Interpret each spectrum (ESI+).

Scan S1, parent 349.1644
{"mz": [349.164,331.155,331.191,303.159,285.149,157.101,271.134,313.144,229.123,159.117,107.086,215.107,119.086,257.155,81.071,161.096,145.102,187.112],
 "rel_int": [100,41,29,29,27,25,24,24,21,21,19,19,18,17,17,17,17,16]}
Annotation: Likely formula C19H24O6 ([M+H]+, ion C19H25O6+). tR 7.1 min.
Peak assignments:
- 81.071: C6H9+
- 107.086: C8H11+
- 119.086: C9H11+
- 145.102: C11H13+
- 157.101: C12H13+
- 159.117: C12H15+
- 161.096: C11H13O+
- 187.112: C13H15O+
- 215.107: C14H15O2+
- 229.123: C15H17O2+
- 257.155: C17H21O2+
- 271.134: C17H19O3+
- 285.149: C18H21O3+
- 303.159: C18H23O4+
- 313.144: C19H21O4+
- 331.155: C19H23O5+
- 349.164: C19H25O6+ precursor

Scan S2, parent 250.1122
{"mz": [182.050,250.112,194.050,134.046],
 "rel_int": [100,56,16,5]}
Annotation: Tentatively N-(3-methylbut-2-enyl)-2-methylsulfanyl-7H-purin-6-amine, CSc1nc(NCC=C(C)C)c2[nH]cnc2n1 (C11H15N5S, [M+H]+). tR 7.2 min.
Chance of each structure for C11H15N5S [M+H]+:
- N-(3-methylbut-2-enyl)-2-methylsulfanyl-7H-purin-6-amine, CSc1nc(NCC=C(C)C)c2[nH]cnc2n1, p=0.61
- none of these, p=0.39
Peak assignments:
- 134.046: C5H4N5+
- 182.050: C6H8N5S+
- 194.050: C7H8N5S+
- 250.112: C11H16N5S+ precursor

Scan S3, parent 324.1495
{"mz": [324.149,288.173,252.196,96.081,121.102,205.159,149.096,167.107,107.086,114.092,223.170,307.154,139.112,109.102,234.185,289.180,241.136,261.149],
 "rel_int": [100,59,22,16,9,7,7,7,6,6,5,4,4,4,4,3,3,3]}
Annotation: Fragments with one fitting formula: 121.102 C9H13+, 114.092 C6H12NO+, 109.102 C8H13+, 107.086 C8H11+, 96.081 C6H10N+. tR 7.2 min.

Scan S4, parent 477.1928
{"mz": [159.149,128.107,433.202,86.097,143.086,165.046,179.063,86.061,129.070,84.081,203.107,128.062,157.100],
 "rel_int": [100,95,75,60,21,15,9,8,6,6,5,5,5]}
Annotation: Fragments with one fitting formula: 159.149 C8H19N2O+, 143.086 C11H11+, 129.070 C10H9+, 128.107 C7H14NO+, 86.097 C5H12N+, 86.061 C4H8NO+, 84.081 C5H10N+. Often a marker: 86.097 (leucine or isoleucine immonium); isomers are possible. tR 7.2 min.

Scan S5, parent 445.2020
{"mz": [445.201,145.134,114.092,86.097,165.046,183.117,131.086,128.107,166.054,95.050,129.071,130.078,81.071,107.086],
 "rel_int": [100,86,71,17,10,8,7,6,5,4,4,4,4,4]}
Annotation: Fragments with one fitting formula: 145.134 C7H17N2O+, 131.086 C10H11+, 128.107 C7H14NO+, 114.092 C6H12NO+, 86.097 C5H12N+. Often a marker: 86.097 (leucine or isoleucine immonium); isomers are possible. tR 7.3 min.

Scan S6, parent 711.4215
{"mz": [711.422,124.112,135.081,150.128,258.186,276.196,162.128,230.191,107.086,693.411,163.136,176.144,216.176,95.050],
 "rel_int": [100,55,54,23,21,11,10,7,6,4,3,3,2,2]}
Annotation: Fragments with one fitting formula: 162.128 C11H16N+, 150.128 C10H16N+, 135.081 C9H11O+, 124.112 C8H14N+, 107.086 C8H11+. Formula candidates: C40H59N2O9+ (95% of fragment height). tR 7.3 min.

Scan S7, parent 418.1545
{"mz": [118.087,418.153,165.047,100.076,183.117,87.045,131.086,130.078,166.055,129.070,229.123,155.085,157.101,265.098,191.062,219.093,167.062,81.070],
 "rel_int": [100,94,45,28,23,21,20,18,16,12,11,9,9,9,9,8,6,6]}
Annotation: Fragments with one fitting formula: 155.085 C12H11+, 131.086 C10H11+, 129.070 C10H9+, 118.087 C5H12NO2+, 100.076 C5H10NO+, 87.045 C4H7O2+, 81.070 C6H9+. tR 7.4 min.

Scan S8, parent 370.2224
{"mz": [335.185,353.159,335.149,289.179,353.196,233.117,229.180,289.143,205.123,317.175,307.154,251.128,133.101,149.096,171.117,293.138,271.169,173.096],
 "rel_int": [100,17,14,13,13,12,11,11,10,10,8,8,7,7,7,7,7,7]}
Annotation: Likely formula C19H28O6 ([M+NH4]+, ion C19H32NO6+). tR 7.4 min.

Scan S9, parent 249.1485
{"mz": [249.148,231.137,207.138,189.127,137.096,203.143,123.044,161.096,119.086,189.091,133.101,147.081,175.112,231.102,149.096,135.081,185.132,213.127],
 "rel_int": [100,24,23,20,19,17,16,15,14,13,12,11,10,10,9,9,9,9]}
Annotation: Ion formula C15H21O3+; adduct and structure open. tR 7.5 min.
Chance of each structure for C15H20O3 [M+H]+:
- CC1=C2C(=O)C3(CCC(C)C2CC1=O)OC3(C)C, p=0.06
- Glechomafuran, Cc1coc2c1CC1OC1(C)CCC1OC1(C)C2, p=0.04
- none of these, p=0.90
Peak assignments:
- 119.086: C9H11+
- 123.044: C7H7O2+
- 133.101: C10H13+
- 135.081: C9H11O+
- 137.096: C9H13O+
- 147.081: C10H11O+
- 149.096: C10H13O+
- 161.096: C11H13O+
- 175.112: C12H15O+
- 185.132: C14H17+
- 189.091: C12H13O2+
- 189.127: C13H17O+
- 203.143: C14H19O+
- 207.138: C13H19O2+
- 213.127: C15H17O+
- 249.148: C15H21O3+ precursor

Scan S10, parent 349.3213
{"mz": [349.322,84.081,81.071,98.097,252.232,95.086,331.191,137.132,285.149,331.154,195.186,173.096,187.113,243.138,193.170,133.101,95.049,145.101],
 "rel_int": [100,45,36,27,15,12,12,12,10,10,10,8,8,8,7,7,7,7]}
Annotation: Formula candidates: C22H41N2O+ (67% of fragment height). The first would be C22H40N2O as [M+H]+. If C22H41N2O+: fragment formulas: 195.186 C12H23N2+, 193.170 C12H21N2+, 187.113 C13H15O+, 173.096 C12H13O+, 145.101 C11H13+, 137.132 C10H17+, 133.101 C10H13+, 98.097 C6H12N+, 95.086 C7H11+, 95.049 C6H7O+, 84.081 C5H10N+, 81.071 C6H9+. tR 7.5 min.

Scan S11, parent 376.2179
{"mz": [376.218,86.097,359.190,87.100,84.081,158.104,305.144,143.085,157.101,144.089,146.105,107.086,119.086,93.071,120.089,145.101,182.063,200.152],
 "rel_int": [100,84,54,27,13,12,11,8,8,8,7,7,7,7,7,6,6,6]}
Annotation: Fragments with one fitting formula: 145.101 C11H13+, 119.086 C9H11+, 107.086 C8H11+, 93.071 C7H9+, 86.097 C5H12N+, 84.081 C5H10N+. Often a marker: 86.097 (leucine or isoleucine immonium), 84.081 (lysine or pipecolate immonium); isomers are possible. tR 7.6 min.

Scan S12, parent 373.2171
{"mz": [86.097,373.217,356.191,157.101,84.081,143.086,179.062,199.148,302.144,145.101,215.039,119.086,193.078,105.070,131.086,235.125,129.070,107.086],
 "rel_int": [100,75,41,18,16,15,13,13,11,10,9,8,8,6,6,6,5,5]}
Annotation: Losses from the precursor: NH3 to 356.191. Fragments with one fitting formula: 157.101 C12H13+, 145.101 C11H13+, 143.086 C11H11+, 131.086 C10H11+, 129.070 C10H9+, 119.086 C9H11+, 107.086 C8H11+, 105.070 C8H9+, 86.097 C5H12N+, 84.081 C5H10N+. Often a marker: 86.097 (leucine or isoleucine immonium), 84.081 (lysine or pipecolate immonium); isomers are possible. tR 7.6 min.

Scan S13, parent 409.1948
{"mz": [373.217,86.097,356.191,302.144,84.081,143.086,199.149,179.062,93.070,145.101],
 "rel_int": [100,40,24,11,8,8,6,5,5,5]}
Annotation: Fragments with one fitting formula: 143.086 C11H11+, 86.097 C5H12N+, 84.081 C5H10N+. Often a marker: 86.097 (leucine or isoleucine immonium); isomers are possible. tR 7.6 min.

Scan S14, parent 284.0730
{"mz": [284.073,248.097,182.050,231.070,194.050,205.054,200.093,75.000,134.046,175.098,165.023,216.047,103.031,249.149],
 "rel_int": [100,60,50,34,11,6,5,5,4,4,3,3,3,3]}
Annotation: Likely formula C11H14ClN5S ([M+H]+, ion C11H15ClN5S+). tR 7.6 min.
Peak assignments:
- 75.000: C3H4Cl+
- 103.031: C5H8Cl+
- 134.046: C5H4N5+
- 175.098: C9H11N4+
- 182.050: C6H8N5S+
- 194.050: C7H8N5S+
- 200.093: C10H10N5+
- 205.054: C9H9N4S+
- 248.097: C11H14N5S+
- 284.073: C11H15ClN5S+ precursor

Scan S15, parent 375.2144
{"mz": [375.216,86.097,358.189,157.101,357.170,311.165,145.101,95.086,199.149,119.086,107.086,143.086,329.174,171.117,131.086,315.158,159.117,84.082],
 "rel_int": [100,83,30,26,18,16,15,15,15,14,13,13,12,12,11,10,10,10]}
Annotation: Losses from the precursor: NH3 to 358.189, C2H6O to 329.174. Fragments with one fitting formula: 171.117 C13H15+, 159.117 C12H15+, 157.101 C12H13+, 145.101 C11H13+, 143.086 C11H11+, 131.086 C10H11+, 119.086 C9H11+, 107.086 C8H11+, 95.086 C7H11+, 86.097 C5H12N+, 84.082 C5H10N+. Often a marker: 86.097 (leucine or isoleucine immonium); isomers are possible. tR 7.7 min.

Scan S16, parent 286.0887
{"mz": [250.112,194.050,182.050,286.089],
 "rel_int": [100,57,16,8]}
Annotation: Likely formula C11H16ClN5S ([M+H]+, ion C11H17ClN5S+). tR 7.7 min.
Peak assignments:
- 250.112: C11H16N5S+
- 286.089: C11H17ClN5S+ precursor

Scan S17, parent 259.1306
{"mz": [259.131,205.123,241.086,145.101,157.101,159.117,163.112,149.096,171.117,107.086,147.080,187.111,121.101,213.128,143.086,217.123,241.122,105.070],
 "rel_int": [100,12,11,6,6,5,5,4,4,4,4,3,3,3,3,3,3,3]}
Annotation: Likely formula C14H20O3 ([M+Na]+, ion C14H20NaO3+). tR 7.8 min.
Peak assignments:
- 105.070: C8H9+
- 107.086: C8H11+
- 121.101: C9H13+
- 143.086: C11H11+
- 145.101: C11H13+
- 147.080: C10H11O+
- 149.096: C10H13O+
- 157.101: C12H13+
- 159.117: C12H15+
- 163.112: C11H15O+
- 171.117: C13H15+
- 187.111: C13H15O+
- 205.123: C13H17O2+
- 217.123: C14H17O2+
- 259.131: C14H20NaO3+ precursor

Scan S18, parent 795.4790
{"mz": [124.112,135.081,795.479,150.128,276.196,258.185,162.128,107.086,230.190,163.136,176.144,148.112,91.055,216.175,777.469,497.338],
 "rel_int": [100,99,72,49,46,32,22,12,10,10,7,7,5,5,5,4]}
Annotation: Fragments with one fitting formula: 162.128 C11H16N+, 150.128 C10H16N+, 148.112 C10H14N+, 135.081 C9H11O+, 124.112 C8H14N+, 107.086 C8H11+, 91.055 C7H7+. tR 7.9 min.

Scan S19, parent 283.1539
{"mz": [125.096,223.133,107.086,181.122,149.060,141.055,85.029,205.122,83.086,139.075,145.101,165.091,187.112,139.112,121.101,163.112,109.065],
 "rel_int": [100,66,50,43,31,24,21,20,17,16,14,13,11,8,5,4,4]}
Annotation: Likely formula C15H22O5 ([M+H]+, ion C15H23O5+). tR 7.9 min.
Peak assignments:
- 83.086: C6H11+
- 85.029: C4H5O2+
- 107.086: C8H11+
- 109.065: C7H9O+
- 121.101: C9H13+
- 125.096: C8H13O+
- 139.075: C8H11O2+
- 139.112: C9H15O+
- 141.055: C7H9O3+
- 145.101: C11H13+
- 149.060: C9H9O2+
- 163.112: C11H15O+
- 165.091: C10H13O2+
- 181.122: C11H17O2+
- 187.112: C13H15O+
- 205.122: C13H17O2+
- 223.133: C13H19O3+

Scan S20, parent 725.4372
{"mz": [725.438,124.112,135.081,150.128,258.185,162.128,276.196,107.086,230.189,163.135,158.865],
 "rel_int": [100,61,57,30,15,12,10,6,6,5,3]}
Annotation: Fragments with one fitting formula: 135.081 C9H11O+, 124.112 C8H14N+, 107.086 C8H11+. tR 8.2 min.

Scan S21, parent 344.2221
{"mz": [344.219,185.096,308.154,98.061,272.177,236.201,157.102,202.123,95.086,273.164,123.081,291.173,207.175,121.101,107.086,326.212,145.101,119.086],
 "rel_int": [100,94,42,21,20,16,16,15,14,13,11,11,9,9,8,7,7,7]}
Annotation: Fragments with one fitting formula: 157.102 C12H13+, 145.101 C11H13+, 123.081 C8H11O+, 121.101 C9H13+, 119.086 C9H11+, 107.086 C8H11+, 98.061 C5H8NO+, 95.086 C7H11+. tR 8.2 min.

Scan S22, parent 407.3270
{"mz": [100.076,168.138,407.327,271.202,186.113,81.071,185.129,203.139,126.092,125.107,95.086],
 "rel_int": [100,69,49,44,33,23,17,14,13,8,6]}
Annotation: Likely formula C24H42N2O3 ([M+H]+, ion C24H43N2O3+). tR 8.2 min.
Peak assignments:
- 81.071: C6H9+
- 95.086: C7H11+
- 100.076: C5H10NO+
- 125.107: C7H13N2+
- 126.092: C7H12NO+
- 168.138: C10H18NO+
- 185.129: C9H17N2O2+
- 186.113: C9H16NO3+
- 203.139: C9H19N2O3+
- 271.202: C14H27N2O3+
- 407.327: C24H43N2O3+ precursor

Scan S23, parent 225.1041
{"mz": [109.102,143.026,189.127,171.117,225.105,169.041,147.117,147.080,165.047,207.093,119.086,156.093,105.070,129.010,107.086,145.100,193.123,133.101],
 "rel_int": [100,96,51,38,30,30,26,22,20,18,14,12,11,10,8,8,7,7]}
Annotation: Likely formula C13H17ClO ([M+H]+, ion C13H18ClO+). tR 8.2 min.
Peak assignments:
- 105.070: C8H9+
- 107.086: C8H11+
- 109.102: C8H13+
- 119.086: C9H11+
- 129.010: C6H6ClO+
- 133.101: C10H13+
- 143.026: C7H8ClO+
- 147.080: C10H11O+
- 147.117: C11H15+
- 165.047: C10H10Cl+
- 169.041: C9H10ClO+
- 171.117: C13H15+
- 189.127: C13H17O+
- 207.093: C13H16Cl+
- 225.105: C13H18ClO+ precursor

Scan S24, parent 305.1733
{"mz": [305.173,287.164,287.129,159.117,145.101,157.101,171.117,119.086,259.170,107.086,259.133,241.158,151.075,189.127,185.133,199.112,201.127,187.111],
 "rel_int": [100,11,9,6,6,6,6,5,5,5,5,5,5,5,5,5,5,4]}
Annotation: Losses from the precursor: H2O to 287.164, CH2O2 to 259.170, C2H6O to 259.133, C6H10O4 to 159.117. Fragments with one fitting formula: 157.101 C12H13+, 145.101 C11H13+, 119.086 C9H11+, 107.086 C8H11+. tR 8.3 min.

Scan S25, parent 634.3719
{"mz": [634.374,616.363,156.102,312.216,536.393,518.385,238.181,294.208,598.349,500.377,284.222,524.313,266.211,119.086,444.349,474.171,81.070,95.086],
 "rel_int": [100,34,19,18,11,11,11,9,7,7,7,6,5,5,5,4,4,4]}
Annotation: Losses from the precursor: H2O to 616.363. Fragments with one fitting formula: 119.086 C9H11+, 95.086 C7H11+, 81.070 C6H9+. tR 8.5 min.

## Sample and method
Source given for the study: environmental samples
MS platform: Q Exactive
Preparation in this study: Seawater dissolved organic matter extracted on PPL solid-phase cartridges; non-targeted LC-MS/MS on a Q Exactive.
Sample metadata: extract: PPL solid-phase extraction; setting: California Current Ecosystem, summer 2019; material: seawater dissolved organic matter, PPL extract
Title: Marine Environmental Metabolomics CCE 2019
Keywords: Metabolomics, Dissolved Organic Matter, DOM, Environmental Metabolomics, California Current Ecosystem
